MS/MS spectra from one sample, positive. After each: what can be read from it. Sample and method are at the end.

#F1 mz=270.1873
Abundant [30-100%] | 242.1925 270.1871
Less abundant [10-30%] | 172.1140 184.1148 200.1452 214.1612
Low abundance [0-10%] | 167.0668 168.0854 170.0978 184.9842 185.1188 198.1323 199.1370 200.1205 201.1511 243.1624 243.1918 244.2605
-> Precursor loses CO to 242.1925. Ion C18H24NO+, likely [M+H]+ of C18H23NO; structure open. Confidence 0.84. Retention time: 282 s.

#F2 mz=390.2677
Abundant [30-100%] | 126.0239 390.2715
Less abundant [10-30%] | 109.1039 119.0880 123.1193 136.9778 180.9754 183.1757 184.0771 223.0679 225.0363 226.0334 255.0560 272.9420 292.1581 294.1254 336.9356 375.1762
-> Best ion formula, uncertain: C20H40NO4S+. Much of the strong signal is not assigned to this ion. Retention time: 286 s.

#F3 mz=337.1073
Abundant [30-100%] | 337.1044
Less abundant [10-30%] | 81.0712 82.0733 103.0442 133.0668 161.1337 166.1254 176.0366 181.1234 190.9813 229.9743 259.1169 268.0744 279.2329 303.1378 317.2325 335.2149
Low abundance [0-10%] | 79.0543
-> Low-mass fragments fit 81.0712 C6H9+, 79.0543 C6H7+. Retention time: 281 s.

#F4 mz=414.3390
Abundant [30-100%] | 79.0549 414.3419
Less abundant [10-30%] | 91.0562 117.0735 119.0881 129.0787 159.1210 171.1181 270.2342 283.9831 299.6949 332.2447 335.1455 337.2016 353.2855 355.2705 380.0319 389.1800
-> Best ion formula, uncertain: C27H44NO2+. Much of the strong signal is not assigned to this ion. Retention time: 271 s.

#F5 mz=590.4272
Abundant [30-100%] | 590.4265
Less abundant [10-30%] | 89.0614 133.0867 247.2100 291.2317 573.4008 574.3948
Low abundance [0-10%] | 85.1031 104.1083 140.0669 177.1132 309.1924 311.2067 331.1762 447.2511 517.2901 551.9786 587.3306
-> Precursor loses NH3 to 573.4008. Low-mass fragments fit 104.1083 C5H14NO+. Often a marker: 104.1083 (choline); isomers are possible. Retention time: 300 s.

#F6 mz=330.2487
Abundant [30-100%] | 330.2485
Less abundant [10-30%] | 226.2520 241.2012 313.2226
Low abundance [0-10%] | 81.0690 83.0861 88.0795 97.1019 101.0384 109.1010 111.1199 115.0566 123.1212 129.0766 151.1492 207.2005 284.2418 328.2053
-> Precursor loses NH3 to 313.2226. Best ion formula, uncertain: C18H36NO2S+. This scan alone may not settle the call. Retention time: 283 s.

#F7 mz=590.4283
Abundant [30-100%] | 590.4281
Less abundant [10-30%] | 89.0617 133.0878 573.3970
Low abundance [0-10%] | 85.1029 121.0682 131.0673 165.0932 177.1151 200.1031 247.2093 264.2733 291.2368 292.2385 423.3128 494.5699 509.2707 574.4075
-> [M+NH4]+ of C31H56O9, probably CCCCCCCCCc1ccc(OCCOCCOCCOCCOCCOCCOCCOCCO)cc1. Retention time: 299 s.

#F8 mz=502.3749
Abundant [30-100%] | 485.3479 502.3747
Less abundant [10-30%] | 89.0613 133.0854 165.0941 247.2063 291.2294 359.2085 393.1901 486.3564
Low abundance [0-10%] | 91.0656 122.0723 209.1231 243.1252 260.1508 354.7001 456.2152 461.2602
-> Peaks explained: 359.2085 C18H31O7+, 260.1508 C12H22NO5+, 247.2063 C17H27O+, 243.1252 C12H19O5+. Best ion formula, uncertain: C27H52NO7+. Retention time: 301 s.

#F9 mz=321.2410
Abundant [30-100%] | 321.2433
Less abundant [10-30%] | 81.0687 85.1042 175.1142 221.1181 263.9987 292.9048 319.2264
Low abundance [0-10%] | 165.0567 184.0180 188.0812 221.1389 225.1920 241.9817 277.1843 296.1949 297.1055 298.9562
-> No annotation. Retention time: 272 s.

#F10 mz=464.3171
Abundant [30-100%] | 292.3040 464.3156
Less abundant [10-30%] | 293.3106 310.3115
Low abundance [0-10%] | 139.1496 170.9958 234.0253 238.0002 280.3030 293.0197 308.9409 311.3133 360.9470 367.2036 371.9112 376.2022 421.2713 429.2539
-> Composition C23H47NO6P+; not identified further. This scan alone may not settle the call. Retention time: 269 s.

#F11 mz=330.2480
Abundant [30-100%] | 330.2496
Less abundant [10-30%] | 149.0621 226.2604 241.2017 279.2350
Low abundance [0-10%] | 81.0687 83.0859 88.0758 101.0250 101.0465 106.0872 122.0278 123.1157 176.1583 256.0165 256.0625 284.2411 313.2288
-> Composition C18H36NO2S+; not identified further. This scan alone may not settle the call. Retention time: 280 s.

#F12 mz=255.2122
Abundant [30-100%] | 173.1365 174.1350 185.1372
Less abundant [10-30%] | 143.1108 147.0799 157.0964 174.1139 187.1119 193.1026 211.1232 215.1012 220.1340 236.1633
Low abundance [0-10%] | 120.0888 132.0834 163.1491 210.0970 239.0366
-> Best ion formula, uncertain: C19H27+. This scan alone may not settle the call. Much of the strong signal is not assigned to this ion. Retention time: 303 s.

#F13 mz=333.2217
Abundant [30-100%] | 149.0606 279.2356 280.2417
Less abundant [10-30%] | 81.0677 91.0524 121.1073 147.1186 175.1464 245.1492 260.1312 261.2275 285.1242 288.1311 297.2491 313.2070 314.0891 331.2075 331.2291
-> Low-mass fragments fit 147.1186 C11H15+. Retention time: 275 s.

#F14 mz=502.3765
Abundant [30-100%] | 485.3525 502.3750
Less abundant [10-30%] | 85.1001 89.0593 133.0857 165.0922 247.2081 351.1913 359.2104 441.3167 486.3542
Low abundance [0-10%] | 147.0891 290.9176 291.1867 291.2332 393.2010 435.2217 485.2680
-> Precursor loses NH3 to 485.3525. Best ion formula, uncertain: C27H52NO7+. Confidence 0.56. Retention time: 302 s.
Candidates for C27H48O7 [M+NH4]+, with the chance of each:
CCCCCCCCCc1ccc(OCCOCCOCCOCCOCCOCCO)cc1, p=22%
CCCCCCCCCc1ccccc1OCCOCCOCCOCCOCCOCCO, p=8%
not listed, p=70%

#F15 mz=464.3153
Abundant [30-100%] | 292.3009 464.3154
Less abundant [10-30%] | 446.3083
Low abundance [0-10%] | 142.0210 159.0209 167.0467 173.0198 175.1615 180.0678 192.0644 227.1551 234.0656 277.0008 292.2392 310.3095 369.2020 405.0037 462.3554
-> Precursor loses H2O to 446.3083. Composition C23H47NO6P+; not identified further. This scan alone may not settle the call. Retention time: 268 s.

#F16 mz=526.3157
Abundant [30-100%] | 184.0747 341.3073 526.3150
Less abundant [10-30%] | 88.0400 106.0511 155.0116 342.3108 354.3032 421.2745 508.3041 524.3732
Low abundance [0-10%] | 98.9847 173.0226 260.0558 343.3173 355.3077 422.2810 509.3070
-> A weak lead: LPS 18:0, C24H48NO9P, [M+H]+. Confidence 0.56. Retention time: 291 s.

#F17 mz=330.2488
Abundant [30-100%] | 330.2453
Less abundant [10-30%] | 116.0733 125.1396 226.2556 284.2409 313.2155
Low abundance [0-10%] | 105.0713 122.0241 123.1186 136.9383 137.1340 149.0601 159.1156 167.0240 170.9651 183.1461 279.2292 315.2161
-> Low-mass fragments fit 137.1340 C10H17+, 123.1186 C9H15+, 105.0713 C8H9+. Retention time: 277 s.

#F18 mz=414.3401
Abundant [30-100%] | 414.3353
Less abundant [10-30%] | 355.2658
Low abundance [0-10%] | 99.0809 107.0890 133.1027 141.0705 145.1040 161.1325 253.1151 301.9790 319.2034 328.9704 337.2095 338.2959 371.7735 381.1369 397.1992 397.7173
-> Low-mass fragments fit 141.0705 C11H9+, 133.1027 C10H13+. Retention time: 268 s.

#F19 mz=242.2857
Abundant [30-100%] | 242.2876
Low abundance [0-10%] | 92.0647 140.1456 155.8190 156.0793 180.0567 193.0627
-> Best ion formula, uncertain: C16H36N+. Retention time: 282 s.

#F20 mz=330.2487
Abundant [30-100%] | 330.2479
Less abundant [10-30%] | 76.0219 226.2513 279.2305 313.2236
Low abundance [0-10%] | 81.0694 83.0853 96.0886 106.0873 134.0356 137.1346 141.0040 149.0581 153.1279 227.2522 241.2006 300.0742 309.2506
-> Precursor loses NH3 to 313.2236. Best ion formula, uncertain: C18H36NO2S+. This scan alone may not settle the call. Retention time: 279 s.

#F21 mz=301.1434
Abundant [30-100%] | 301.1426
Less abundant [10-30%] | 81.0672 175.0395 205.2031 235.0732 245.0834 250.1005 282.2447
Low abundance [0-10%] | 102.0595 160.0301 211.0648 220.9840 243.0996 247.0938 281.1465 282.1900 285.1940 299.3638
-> Best ion formula, uncertain: C16H22NaO4+. This ion alone may not settle the call. Retention time: 281 s.

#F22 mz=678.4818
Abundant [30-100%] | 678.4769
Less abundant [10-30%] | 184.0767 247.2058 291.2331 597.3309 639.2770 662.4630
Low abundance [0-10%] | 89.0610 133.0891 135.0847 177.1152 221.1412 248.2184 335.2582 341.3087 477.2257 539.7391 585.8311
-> Low-mass fragments fit 89.0610 C4H9O2+. Often a marker: 89.0610 (polyethylene glycol unit); isomers are possible. Retention time: 292 s.

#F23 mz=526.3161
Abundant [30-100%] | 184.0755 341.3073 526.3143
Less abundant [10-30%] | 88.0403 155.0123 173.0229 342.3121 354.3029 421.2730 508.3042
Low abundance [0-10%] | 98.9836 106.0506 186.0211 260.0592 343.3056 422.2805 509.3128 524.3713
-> Probably LPS 18:0, C24H48NO9P, as [M+H]+. Confidence 0.90. Retention time: 294 s.

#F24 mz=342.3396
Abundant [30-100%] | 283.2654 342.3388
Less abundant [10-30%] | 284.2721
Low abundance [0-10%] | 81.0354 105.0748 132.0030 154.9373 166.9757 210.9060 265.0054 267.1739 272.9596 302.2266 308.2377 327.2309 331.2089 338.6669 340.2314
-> Best ion formula, uncertain: C21H44NO2+. This scan alone may not settle the call. Confidence 0.84. Retention time: 307 s.

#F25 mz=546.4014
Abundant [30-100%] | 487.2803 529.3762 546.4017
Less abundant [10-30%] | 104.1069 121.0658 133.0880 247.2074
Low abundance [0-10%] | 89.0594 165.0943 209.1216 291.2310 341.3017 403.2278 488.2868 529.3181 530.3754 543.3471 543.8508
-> Precursor loses NH3 to 529.3762. Best ion formula, uncertain: C29H56NO8+. This scan alone may not settle the call. Confidence 0.87. Retention time: 299 s.

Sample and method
Source: Mus musculus
Instrument: Bruker impact HD (Q-TOF)
Preparation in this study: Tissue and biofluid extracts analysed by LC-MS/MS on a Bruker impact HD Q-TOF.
Treatment: saline (vehicle control)
Time: embryonic day 17.5
Material: fetal brain
Study: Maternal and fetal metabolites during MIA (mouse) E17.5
